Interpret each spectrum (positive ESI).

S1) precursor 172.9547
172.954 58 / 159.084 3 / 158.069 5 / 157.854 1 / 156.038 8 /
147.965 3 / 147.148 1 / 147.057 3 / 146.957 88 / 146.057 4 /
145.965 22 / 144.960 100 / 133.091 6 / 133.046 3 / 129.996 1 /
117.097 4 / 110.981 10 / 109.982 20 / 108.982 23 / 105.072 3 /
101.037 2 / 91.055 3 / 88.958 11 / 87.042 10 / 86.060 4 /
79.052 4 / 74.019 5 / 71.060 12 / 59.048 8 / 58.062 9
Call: Likely inorganic or metal-containing ion. Elutes at 1.8 min.

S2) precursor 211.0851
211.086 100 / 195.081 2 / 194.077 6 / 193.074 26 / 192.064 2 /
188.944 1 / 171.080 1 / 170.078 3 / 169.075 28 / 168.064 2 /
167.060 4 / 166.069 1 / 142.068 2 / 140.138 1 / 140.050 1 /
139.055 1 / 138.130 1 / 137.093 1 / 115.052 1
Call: [M+H]+ of C13H10N2O, probably 1-acetyl beta carboline, CC(=O)c1nccc2c1[nH]c1ccccc12. Elutes at 1.9 min.
Peak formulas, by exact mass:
167.060 C11H7N2+ (C2H4O lost)
169.075 C11H9N2+ (C2H2O lost)
193.074 C13H9N2+ (H2O lost)
211.086 C13H11N2O+ (precursor)
Structure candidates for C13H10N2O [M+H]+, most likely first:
1-acetyl beta carboline, CC(=O)c1nccc2c1[nH]c1ccccc12 (0.71)
1-(3H-benzo[e]benzimidazol-2-yl)ethanone, CC(=O)c1nc2c(ccc3ccccc32)[nH]1 (0.05)
none of these (0.24)

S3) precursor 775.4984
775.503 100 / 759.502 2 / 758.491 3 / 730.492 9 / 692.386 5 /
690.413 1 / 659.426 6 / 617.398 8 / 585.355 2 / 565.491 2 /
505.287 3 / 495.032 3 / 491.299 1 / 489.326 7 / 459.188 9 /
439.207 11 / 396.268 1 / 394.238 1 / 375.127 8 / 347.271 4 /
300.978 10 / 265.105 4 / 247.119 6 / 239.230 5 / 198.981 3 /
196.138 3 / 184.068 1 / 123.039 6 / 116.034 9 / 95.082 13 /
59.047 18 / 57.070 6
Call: By mass alone: 116.034 C4H6NO3+, 57.070 C4H9+. Elutes at 1.9 min.

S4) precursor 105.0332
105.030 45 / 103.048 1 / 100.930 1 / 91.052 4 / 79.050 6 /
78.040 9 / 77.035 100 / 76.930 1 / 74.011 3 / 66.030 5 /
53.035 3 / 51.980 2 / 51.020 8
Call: Tentative composition C7H5O+. This scan alone may not settle the call. Elutes at 1.8 min.

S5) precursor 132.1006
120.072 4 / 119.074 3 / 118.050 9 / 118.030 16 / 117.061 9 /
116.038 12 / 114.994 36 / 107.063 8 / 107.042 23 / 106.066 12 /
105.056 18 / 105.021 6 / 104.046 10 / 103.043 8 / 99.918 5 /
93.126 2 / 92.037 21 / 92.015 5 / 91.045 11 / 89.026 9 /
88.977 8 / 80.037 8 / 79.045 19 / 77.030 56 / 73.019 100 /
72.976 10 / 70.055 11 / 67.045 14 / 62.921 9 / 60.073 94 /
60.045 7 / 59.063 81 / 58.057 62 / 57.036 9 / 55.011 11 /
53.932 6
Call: Ion formula C6H14NO2+; adduct and structure open. This scan alone may not settle the call. Some main peaks are unassigned, so the spectrum may be mixed. Elutes at 1.9 min.

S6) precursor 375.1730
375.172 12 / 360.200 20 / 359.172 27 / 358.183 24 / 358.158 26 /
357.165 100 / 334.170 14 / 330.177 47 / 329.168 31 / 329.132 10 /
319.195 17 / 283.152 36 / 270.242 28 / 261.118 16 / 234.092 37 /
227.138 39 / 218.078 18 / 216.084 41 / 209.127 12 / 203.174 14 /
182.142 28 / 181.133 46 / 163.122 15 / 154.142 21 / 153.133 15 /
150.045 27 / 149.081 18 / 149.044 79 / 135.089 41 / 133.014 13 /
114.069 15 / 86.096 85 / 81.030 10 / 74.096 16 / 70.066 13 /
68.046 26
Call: Neutral losses: H2O to 357.165, CH2O2 to 329.168, C2H6O to 329.132. By mass alone: 86.096 C5H12N+, 74.096 C4H12N+, 70.066 C4H8N+. Elutes at 1.8 min.

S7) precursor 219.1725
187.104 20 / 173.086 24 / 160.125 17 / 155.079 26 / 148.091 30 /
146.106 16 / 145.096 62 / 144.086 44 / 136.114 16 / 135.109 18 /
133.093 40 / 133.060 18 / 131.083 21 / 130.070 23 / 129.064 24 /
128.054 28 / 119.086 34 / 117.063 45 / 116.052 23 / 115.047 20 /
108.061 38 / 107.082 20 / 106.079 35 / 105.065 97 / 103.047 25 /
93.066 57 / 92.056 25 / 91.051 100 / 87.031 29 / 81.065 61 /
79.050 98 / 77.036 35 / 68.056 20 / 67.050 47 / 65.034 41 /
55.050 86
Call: Ion formula C15H23O+; adduct and structure open. Some main peaks are unassigned, so the spectrum may be mixed. Elutes at 1.8 min.

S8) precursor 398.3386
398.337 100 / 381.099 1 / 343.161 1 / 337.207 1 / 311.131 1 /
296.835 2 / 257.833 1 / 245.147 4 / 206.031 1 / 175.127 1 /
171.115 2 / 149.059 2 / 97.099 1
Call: Ion formula C27H44NO+; adduct and structure open. This scan alone may not settle the call. Elutes at 2.0 min.

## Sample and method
Sample origin: Antarctic bacteria
Acquired on: Agilent QTOF
Run details: medium: M1; treatment: sodium nitroprusside (SNP)
Project: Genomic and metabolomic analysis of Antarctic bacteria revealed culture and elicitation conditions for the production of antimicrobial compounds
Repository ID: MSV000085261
